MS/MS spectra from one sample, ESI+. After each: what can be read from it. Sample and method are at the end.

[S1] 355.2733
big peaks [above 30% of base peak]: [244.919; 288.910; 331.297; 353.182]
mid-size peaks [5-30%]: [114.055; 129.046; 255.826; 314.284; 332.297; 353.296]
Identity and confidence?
Not annotated. Retention 6.7 min.

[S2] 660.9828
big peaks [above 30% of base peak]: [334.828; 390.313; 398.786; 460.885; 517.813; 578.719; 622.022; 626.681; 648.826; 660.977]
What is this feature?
Likely inorganic or metal-containing ion. Estimated probability 0.65. Retention 0.7 min.

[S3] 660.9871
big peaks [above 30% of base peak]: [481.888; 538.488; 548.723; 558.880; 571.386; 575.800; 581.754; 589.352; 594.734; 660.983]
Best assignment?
Likely inorganic or metal-containing ion. Estimated probability 0.65. Retention 1.1 min.

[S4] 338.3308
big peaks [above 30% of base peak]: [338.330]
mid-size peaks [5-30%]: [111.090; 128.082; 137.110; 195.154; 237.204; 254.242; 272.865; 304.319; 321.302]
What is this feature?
Precursor loses NH3 to 321.302. Retention 7.6 min.

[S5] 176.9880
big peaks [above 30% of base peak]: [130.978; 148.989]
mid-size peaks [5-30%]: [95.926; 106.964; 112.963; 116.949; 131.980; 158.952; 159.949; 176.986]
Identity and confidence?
Likely inorganic or metal-containing ion. Estimated probability 0.65. Retention 0.7 min.

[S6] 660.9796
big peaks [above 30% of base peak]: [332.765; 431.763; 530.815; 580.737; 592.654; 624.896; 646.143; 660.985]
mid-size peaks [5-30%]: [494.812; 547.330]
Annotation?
Likely inorganic or metal-containing ion. Estimated probability 0.65. Retention 1.4 min.

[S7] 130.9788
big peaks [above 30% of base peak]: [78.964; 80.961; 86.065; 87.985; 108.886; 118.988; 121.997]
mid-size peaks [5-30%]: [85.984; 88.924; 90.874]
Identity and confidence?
Likely inorganic or metal-containing ion. Estimated probability 0.65. Retention 2.9 min.

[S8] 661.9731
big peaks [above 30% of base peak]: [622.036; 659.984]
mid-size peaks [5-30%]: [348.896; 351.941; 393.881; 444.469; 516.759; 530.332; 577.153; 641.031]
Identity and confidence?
Likely inorganic or metal-containing ion. Estimated probability 0.65. Retention 1.8 min.

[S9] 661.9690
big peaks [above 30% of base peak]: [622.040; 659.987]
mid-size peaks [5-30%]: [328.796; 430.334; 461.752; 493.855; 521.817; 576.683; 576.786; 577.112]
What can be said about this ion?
Likely inorganic or metal-containing ion. Estimated probability 0.65. Retention 1.0 min.

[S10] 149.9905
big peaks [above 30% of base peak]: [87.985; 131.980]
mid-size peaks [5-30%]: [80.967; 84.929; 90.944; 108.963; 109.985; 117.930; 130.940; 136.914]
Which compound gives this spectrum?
Likely inorganic or metal-containing ion. Estimated probability 0.80. Retention 1.0 min.

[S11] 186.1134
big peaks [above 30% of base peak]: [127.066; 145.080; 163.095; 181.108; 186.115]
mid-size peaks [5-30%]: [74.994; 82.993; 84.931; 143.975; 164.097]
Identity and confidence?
Tentative composition C9H16NO3+. Much of the strong signal is not assigned to this ion. Retention 3.7 min.

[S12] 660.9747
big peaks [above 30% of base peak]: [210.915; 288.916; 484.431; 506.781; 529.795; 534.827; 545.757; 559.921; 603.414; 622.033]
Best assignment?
Likely inorganic or metal-containing ion. Estimated probability 0.65. Retention 1.6 min.

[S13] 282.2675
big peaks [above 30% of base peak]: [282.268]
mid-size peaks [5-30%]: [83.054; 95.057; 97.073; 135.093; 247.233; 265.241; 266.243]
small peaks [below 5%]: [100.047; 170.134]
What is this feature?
No confident match or formula. Retention 7.1 min.

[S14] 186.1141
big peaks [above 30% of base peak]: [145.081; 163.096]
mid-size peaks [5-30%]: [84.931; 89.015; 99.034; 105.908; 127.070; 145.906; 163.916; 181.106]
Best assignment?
Tentative composition C9H16NO3+. A better scan would help confirm this. Much of the strong signal is not assigned to this ion. Retention 3.6 min.

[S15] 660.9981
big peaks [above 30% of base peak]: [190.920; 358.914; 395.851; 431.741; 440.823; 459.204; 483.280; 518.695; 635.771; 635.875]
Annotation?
Likely inorganic or metal-containing ion. Estimated probability 0.65. Retention 1.2 min.

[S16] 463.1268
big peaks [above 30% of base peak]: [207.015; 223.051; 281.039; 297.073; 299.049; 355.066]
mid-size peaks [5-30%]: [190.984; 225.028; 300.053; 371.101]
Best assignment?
Tentative composition C22H23O11+. Another ion of the same compound would help confirm this. Much of the strong signal is not assigned to this ion. Retention 6.8 min.

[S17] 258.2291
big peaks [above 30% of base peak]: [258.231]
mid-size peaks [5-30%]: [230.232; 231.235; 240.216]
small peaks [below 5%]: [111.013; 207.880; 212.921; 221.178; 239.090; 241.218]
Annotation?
Precursor loses H2O to 240.216, CO to 230.232. Retention 5.8 min.

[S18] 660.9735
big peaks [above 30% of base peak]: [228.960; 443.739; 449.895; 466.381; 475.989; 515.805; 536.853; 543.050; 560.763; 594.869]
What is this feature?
Likely inorganic or metal-containing ion. Estimated probability 0.65. Retention 0.7 min.

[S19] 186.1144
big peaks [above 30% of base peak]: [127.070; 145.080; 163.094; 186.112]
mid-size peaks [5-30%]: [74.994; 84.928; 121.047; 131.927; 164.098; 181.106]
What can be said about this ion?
Tentative composition C9H16NO3+. A better scan would help confirm this. Much of the strong signal is not assigned to this ion. Retention 3.7 min.

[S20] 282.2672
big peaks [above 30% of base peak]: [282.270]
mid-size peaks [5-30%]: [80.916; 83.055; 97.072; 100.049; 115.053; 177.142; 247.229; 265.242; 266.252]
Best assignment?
Precursor loses H2O + NH3 to 247.229. Retention 7.0 min.

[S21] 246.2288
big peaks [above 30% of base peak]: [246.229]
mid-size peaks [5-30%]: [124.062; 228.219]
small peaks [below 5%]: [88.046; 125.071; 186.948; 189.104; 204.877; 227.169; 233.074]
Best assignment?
No confident match or formula. Retention 4.0 min.

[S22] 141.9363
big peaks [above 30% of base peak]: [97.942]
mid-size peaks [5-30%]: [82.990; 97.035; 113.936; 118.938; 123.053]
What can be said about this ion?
Likely inorganic or metal-containing ion. Estimated probability 0.80. Retention 1.0 min.

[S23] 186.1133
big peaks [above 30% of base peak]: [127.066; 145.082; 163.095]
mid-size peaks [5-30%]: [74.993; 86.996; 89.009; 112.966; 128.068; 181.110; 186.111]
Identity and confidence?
Tentative composition C9H16NO3+. A better scan would help confirm this. Much of the strong signal is not assigned to this ion. Retention 3.8 min.

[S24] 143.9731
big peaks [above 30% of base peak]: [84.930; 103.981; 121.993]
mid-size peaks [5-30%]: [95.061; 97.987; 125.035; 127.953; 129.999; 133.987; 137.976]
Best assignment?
No annotation. Retention 4.4 min.

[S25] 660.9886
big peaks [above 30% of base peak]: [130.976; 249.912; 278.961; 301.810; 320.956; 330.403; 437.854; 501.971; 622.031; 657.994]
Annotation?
Likely inorganic or metal-containing ion. Estimated probability 0.65. Retention 2.8 min.

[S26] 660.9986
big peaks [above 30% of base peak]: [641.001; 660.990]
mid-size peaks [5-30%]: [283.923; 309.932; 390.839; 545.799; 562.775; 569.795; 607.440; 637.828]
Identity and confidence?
Likely inorganic or metal-containing ion. Estimated probability 0.65. Retention 1.2 min.

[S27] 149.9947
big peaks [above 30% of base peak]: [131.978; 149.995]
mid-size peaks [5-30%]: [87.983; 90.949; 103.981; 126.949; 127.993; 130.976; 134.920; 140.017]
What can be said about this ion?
Likely inorganic or metal-containing ion. Estimated probability 0.80. Retention 1.4 min.

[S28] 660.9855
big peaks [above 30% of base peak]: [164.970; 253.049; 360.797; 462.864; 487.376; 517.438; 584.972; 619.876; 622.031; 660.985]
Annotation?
Likely inorganic or metal-containing ion. Estimated probability 0.65. Retention 0.7 min.

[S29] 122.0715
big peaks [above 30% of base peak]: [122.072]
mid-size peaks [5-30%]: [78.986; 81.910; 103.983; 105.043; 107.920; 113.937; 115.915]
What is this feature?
Likely inorganic or metal-containing ion. A better scan would help confirm this. Estimated probability 0.74. Retention 4.7 min.

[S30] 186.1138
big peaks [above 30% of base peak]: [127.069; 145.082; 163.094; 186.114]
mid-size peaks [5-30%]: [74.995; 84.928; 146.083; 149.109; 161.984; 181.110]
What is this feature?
Tentative composition C9H16NO3+. A better scan would help confirm this. Much of the strong signal is not assigned to this ion. Retention 3.8 min.

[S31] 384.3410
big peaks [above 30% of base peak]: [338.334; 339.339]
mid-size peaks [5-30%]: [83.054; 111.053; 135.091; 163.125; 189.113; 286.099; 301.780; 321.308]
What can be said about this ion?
Precursor loses CH2O2 to 338.334. Retention 7.6 min.

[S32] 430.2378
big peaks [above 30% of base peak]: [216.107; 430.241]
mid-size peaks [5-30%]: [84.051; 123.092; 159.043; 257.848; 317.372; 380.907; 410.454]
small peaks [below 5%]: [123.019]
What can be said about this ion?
No confident match or formula. Retention 2.8 min.

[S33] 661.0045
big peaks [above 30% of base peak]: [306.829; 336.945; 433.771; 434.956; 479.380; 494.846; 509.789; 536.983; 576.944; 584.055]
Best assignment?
Likely inorganic or metal-containing ion. Estimated probability 0.65. Retention 0.8 min.

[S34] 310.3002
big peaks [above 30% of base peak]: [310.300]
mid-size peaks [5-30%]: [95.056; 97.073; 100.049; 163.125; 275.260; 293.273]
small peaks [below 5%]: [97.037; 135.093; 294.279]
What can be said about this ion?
Precursor loses NH3 to 293.273. Retention 7.7 min.

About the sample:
Instrument: maXis
Study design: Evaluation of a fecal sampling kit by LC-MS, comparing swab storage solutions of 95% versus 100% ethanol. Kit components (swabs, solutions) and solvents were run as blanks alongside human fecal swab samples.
Run type: blank
Study: 20200205 FecalKit LCMS Evaluation
Keywords: fecal, swabs
Accession: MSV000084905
